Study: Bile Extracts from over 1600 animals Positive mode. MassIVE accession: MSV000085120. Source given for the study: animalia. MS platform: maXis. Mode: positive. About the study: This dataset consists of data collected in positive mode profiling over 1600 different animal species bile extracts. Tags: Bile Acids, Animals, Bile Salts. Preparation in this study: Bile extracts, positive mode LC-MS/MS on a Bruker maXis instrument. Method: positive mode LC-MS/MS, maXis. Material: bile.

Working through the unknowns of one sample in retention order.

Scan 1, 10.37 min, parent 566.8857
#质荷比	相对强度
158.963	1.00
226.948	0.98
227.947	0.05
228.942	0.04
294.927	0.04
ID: Likely inorganic or metal-containing ion. (p = 0.80)

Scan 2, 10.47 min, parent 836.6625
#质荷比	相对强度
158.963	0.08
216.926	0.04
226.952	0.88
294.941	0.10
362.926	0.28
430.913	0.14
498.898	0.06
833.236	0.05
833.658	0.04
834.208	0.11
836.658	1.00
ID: Composition C47H91NNaO9+; not identified further. Another ion of the same compound would help confirm this. Much of the strong signal is not assigned to this ion.

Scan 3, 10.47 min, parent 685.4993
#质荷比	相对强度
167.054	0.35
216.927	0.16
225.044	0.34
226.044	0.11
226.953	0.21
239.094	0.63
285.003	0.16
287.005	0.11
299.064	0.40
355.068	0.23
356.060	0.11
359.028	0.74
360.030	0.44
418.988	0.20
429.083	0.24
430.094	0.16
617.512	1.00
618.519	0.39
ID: Likely siloxane background ion. (p = 0.95)

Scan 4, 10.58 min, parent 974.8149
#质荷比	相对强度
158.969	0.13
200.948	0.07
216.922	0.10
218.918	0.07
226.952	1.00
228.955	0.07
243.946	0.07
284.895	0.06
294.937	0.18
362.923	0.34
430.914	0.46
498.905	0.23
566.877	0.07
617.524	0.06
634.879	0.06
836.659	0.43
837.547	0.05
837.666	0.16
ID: Ion formula probably C63H108NO6+. This scan alone may not settle the call. Much of the strong signal is not assigned to this ion.

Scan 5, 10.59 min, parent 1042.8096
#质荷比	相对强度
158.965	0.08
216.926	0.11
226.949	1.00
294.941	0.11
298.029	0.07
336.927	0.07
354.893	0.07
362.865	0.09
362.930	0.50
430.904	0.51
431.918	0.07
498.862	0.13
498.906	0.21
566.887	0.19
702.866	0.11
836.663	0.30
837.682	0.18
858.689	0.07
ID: Reads as salt cluster ion (C15H11O26F6Na14+). (p = 0.94)

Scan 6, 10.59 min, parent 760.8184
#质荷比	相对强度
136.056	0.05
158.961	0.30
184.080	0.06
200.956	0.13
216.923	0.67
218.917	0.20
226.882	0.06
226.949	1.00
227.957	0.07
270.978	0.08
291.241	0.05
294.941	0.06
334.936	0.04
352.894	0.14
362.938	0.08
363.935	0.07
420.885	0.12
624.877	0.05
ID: Reads as salt cluster ion (C10H10O20ClNa12+). (p = 0.61)

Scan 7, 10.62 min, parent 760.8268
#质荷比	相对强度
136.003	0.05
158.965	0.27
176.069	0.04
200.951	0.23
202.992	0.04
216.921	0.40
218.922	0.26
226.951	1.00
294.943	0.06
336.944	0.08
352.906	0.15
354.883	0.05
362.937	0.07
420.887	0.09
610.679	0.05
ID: Reads as salt cluster ion (C10H10O20ClNa12+). (p = 0.61)

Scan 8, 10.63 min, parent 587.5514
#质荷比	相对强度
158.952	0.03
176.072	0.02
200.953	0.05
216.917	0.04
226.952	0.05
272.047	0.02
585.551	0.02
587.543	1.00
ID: Likely inorganic or metal-containing ion. This scan alone may not settle the call. (p = 0.76)

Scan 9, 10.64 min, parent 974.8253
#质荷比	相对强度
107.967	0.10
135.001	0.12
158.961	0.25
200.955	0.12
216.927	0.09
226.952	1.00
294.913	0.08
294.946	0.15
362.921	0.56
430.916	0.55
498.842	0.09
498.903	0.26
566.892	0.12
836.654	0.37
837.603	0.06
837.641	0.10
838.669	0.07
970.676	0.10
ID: Ion formula probably C63H108NO6+. This scan alone may not settle the call. Much of the strong signal is not assigned to this ion.

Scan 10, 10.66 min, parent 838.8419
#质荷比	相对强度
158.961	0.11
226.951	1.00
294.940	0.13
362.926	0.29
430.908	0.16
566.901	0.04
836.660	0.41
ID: Reads as salt cluster ion (C12H8O20F6Na11+). (p = 0.89)

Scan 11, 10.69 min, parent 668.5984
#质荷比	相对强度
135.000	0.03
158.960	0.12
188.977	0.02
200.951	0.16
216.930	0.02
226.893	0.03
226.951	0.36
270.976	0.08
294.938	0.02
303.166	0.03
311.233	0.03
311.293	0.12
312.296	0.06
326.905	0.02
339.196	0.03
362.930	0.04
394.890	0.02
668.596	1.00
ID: Likely inorganic or metal-containing ion. (p = 0.80)

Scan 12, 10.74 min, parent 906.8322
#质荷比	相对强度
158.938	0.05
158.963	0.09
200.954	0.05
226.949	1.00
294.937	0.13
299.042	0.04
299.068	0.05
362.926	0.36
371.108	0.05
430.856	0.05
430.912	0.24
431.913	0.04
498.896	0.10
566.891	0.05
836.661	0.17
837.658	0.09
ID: Reads as salt cluster ion (C13H13O26Na14+). This scan alone may not settle the call. (p = 0.82)

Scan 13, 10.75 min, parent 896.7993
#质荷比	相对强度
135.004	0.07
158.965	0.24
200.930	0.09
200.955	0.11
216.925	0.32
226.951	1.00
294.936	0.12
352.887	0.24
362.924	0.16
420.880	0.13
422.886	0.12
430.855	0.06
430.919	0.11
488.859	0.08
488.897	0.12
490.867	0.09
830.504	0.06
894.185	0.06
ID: Reads as salt cluster ion (C12H12O24ClNa14+). (p = 0.66)

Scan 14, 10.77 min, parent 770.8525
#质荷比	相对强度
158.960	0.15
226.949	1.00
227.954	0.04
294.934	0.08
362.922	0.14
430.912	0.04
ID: Reads as salt cluster ion (C11H7O18F6Na10+). This scan alone may not settle the call. (p = 0.88)

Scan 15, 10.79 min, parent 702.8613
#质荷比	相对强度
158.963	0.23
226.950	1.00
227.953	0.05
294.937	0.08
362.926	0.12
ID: Reads as salt cluster ion (C7H14O21P2Na9+). This scan alone may not settle the call. (p = 0.72)

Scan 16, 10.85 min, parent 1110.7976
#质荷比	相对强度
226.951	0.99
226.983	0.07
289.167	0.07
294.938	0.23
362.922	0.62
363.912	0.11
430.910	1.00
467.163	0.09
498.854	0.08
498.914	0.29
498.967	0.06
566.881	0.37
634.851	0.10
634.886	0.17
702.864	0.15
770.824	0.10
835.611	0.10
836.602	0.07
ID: Reads as salt cluster ion (C16H12O28F6Na15+). This scan alone may not settle the call. (p = 0.84)

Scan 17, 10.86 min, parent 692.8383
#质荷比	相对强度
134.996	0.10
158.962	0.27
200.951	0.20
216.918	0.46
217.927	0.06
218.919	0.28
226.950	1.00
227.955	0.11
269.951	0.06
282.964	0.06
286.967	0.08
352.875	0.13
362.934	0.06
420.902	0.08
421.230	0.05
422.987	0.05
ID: Likely inorganic or metal-containing ion. (p = 0.80)

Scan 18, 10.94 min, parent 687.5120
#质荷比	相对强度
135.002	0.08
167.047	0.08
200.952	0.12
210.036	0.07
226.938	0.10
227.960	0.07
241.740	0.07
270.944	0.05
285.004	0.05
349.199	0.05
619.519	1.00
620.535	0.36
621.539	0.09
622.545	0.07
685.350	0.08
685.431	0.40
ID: Likely inorganic or metal-containing ion. (p = 0.80)

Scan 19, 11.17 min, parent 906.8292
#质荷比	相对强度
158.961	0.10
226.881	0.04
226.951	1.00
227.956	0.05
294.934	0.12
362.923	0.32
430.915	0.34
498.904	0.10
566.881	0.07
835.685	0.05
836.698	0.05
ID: Reads as salt cluster ion (C13H13O26Na14+). (p = 0.90)

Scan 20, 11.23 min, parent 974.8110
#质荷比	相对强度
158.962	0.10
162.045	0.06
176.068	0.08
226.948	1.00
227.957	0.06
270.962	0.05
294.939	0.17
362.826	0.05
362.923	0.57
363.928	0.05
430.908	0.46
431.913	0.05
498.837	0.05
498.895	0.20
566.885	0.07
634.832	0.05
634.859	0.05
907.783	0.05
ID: Reads as salt cluster ion (C14H14O28Na15+). (p = 0.65)

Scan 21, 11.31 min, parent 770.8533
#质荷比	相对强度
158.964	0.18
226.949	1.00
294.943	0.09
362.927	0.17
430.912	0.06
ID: Reads as salt cluster ion (C11H7O18F6Na10+). This scan alone may not settle the call. (p = 0.87)

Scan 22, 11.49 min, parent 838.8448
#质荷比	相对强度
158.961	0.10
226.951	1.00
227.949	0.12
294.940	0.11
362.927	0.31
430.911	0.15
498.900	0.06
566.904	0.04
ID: Reads as salt cluster ion (C12H8O20F6Na11+). (p = 0.89)

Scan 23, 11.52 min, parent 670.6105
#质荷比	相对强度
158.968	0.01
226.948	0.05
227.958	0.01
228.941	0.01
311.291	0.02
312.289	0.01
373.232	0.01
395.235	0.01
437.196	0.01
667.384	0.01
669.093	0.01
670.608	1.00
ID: Likely inorganic or metal-containing ion. This scan alone may not settle the call. (p = 0.78)

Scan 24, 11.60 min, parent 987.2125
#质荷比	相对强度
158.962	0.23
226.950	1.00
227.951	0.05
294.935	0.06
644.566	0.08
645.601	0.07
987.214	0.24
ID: Likely siloxane background ion. This scan alone may not settle the call. (p = 0.93)

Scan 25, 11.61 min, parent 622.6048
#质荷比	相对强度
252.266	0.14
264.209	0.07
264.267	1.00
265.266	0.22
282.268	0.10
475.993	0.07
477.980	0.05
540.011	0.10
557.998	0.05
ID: Probably Cer 40:1;O2, C40H79NO3, as [M+H]+. This scan alone may not settle the call. (p = 0.71).
Peaks:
252.266 = C17H34N+
264.267 = C18H34N+
